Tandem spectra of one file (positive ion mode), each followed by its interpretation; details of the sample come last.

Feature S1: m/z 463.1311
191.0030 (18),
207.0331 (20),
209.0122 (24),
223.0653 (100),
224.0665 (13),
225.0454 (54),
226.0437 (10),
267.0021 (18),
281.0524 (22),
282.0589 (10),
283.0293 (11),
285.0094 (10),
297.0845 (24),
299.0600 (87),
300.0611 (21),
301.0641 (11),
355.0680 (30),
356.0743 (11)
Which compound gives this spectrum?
Formula: undetermined. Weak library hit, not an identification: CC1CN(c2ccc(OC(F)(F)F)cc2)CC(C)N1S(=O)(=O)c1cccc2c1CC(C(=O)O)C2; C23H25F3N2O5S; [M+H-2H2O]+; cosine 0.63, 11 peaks. Eluted at 6.8 min.

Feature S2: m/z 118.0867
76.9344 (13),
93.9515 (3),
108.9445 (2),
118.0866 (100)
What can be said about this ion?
The ion is C5H12NO2+. Eluted at 6.9 min.

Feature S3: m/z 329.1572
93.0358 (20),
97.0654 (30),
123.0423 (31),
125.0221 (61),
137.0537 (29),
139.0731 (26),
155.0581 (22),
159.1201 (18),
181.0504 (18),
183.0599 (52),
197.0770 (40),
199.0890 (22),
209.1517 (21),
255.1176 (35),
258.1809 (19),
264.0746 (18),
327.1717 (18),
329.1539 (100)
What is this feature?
Fragments with one fitting formula: 97.0654 C6H9O+. Formula: undetermined. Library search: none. Eluted at 6.9 min.

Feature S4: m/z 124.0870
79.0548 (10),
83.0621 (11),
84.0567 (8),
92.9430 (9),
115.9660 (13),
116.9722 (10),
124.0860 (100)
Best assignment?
The ion is C6H10N3+. This scan alone may not settle the call. Eluted at 7.0 min.

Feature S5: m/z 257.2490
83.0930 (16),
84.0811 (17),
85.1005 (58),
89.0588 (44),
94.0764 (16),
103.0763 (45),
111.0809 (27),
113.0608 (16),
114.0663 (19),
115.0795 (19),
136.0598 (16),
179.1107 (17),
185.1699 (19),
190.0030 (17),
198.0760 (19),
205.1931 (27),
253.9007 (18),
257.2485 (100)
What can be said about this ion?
Fragments with one fitting formula: 103.0763 C5H11O2+. Formula: undetermined. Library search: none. Eluted at 7.0 min.

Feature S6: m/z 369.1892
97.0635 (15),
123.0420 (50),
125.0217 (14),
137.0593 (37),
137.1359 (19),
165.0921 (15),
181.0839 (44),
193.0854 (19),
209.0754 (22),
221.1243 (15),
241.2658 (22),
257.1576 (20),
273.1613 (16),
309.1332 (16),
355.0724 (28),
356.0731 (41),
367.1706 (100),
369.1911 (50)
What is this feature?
Best ion formula, uncertain: C19H29O7+. This spectrum alone may not be enough to confirm it. Some main peaks are unassigned, so the spectrum may be mixed. Eluted at 7.0 min.

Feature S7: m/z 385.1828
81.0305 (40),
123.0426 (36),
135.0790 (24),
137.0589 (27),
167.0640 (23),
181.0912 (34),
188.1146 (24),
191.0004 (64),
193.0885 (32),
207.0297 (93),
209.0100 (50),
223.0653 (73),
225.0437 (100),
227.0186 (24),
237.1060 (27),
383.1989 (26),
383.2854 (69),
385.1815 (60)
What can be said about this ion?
Likely siloxane background ion. This scan alone may not settle the call. Eluted at 7.0 min.

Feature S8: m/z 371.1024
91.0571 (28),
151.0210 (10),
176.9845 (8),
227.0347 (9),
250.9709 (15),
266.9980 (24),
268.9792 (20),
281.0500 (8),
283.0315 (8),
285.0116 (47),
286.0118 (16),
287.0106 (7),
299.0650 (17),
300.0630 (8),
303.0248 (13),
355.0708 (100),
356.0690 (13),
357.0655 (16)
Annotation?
Likely siloxane background ion. Eluted at 7.0 min.

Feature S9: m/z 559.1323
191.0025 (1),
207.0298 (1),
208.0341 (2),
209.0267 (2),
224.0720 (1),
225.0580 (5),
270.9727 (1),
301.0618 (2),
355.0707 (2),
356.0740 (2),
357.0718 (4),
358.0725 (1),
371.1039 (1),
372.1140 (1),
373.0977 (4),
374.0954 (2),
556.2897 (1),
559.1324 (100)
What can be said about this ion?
Formula: undetermined. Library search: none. Eluted at 7.0 min.

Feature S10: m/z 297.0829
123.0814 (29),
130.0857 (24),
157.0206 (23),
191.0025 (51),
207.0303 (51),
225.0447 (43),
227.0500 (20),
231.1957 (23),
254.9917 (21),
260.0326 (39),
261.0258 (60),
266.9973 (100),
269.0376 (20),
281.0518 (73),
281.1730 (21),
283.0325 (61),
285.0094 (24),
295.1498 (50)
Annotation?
Best ion formula, uncertain: C12H13F3N2NaO2+. This scan alone may not settle the call. Eluted at 7.1 min.

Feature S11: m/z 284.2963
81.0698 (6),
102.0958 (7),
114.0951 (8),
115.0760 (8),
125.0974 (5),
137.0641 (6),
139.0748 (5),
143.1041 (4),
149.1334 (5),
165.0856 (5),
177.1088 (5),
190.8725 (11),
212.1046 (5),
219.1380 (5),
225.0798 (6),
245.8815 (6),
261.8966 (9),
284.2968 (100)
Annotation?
Best ion formula, uncertain: C18H38NO+. This scan alone may not settle the call. Eluted at 7.2 min.

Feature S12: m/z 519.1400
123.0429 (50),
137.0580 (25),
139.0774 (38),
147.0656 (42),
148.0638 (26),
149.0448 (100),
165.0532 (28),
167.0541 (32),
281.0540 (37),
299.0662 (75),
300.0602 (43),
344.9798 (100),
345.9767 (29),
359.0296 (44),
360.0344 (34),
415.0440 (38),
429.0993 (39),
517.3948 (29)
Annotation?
Likely siloxane background ion. This scan alone may not settle the call. Eluted at 7.3 min.

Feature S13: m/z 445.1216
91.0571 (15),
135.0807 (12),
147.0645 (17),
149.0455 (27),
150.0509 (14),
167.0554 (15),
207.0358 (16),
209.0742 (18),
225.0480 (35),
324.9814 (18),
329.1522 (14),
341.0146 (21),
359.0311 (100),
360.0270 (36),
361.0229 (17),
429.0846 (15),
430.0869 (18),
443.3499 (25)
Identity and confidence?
Best ion formula, uncertain: C20H26KN2O5S+. This scan alone may not settle the call. Eluted at 7.4 min.

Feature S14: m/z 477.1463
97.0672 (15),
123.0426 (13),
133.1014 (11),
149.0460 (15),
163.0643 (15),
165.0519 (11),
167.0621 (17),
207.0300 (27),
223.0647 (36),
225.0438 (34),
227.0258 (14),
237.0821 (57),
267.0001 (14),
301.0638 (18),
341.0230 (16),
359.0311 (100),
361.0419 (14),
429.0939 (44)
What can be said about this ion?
Likely siloxane background ion. This scan alone may not settle the call. Eluted at 7.4 min.

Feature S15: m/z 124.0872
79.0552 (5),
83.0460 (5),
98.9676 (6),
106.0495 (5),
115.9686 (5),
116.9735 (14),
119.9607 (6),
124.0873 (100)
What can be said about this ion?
Ion C6H10N3+, likely [M+H]+ of C6H9N3; structure open. Eluted at 7.4 min.

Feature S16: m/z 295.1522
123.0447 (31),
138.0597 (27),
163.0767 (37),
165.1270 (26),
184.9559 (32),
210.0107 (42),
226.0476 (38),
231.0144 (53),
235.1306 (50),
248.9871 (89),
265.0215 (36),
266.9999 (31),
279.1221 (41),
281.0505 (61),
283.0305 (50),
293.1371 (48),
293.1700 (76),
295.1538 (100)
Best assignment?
Losses from the precursor: C2H4O2 to 235.1306. Formula: undetermined. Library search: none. Eluted at 7.5 min.

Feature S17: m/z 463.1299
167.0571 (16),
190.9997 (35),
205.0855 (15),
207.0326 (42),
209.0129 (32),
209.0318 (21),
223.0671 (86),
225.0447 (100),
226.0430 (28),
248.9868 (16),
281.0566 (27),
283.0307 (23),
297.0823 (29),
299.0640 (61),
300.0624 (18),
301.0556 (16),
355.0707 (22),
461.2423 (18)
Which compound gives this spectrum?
Best ion formula, uncertain: C23H22F3N2O3S+. Eluted at 7.5 min.
Annotated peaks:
  209.0318: C10H4F3N2+
  209.0129: C7H6F3NOS+•
  190.9997: C4H6F3O3S+

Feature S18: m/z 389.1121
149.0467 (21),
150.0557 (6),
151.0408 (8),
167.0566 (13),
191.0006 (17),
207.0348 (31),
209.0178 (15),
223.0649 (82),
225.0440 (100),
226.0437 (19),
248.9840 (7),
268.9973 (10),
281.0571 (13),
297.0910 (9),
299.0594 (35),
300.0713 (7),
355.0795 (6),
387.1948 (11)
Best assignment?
Best ion formula, uncertain: C20H16F3N2O3+. Eluted at 7.7 min.
Annotated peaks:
  281.0571: C18H8F3+
  223.0649: C11H10FNO3+•
  209.0178: C6H4F3N2O3+
  149.0467: C8H7NO2+•

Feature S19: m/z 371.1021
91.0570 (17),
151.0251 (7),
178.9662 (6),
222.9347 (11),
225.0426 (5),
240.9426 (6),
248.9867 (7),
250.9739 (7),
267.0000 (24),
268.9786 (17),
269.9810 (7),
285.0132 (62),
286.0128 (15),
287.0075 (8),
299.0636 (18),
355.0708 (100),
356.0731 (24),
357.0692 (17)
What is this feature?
Likely siloxane background ion. Eluted at 7.7 min.

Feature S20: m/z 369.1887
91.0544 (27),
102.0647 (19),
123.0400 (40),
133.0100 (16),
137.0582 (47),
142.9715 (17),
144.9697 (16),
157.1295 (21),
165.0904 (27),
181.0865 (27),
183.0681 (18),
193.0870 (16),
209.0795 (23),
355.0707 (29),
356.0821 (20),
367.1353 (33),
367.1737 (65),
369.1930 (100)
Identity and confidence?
Fragments with one fitting formula: 91.0544 C7H7+. Commonly read as 91.0544 (benzyl or tropylium), though other structures fit. Formula: undetermined. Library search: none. Eluted at 7.8 min.

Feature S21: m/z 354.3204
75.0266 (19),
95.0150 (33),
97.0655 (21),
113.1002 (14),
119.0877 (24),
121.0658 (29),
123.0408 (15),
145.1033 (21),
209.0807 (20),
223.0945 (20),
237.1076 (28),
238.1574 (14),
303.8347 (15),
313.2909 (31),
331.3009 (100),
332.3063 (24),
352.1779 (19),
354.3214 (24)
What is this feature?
Fragments with one fitting formula: 121.0658 C8H9O+, 97.0655 C6H9O+. Formula: undetermined. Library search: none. Eluted at 7.8 min.

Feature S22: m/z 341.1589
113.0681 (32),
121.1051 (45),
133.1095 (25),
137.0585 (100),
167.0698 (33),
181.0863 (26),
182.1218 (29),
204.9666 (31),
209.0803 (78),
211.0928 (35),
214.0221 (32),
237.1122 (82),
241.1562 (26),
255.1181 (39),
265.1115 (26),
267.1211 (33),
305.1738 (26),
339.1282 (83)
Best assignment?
Formula: undetermined. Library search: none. Eluted at 7.9 min.

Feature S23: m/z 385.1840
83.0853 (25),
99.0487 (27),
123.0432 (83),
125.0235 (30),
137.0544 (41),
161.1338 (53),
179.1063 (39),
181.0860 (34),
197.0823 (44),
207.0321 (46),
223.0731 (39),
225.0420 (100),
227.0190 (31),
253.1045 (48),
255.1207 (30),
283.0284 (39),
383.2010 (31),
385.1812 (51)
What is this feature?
Fragments with one fitting formula: 161.1338 C12H17+, 83.0853 C6H11+. Formula: undetermined. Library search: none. Eluted at 7.9 min.

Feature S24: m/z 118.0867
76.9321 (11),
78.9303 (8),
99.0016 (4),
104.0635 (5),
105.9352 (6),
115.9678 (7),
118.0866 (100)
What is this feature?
Best ion formula, uncertain: C5H12NO2+. Eluted at 8.0 min.

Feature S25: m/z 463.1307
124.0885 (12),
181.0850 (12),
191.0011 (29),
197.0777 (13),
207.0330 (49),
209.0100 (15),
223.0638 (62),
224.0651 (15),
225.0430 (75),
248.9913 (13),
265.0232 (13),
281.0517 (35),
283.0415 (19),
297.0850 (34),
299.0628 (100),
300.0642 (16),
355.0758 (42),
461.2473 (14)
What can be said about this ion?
Formula: undetermined. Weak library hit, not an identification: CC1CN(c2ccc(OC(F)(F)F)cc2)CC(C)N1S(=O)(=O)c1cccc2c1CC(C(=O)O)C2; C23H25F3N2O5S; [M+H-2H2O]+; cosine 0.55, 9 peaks. Eluted at 8.1 min.

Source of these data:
Mass spectrometer: maXis
Study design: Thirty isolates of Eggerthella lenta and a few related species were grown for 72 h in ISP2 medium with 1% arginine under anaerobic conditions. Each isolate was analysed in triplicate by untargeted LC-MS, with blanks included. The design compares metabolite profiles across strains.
Run type: blank
Method: maXis
Title: UCSF E lenta cultures of 30 isolates
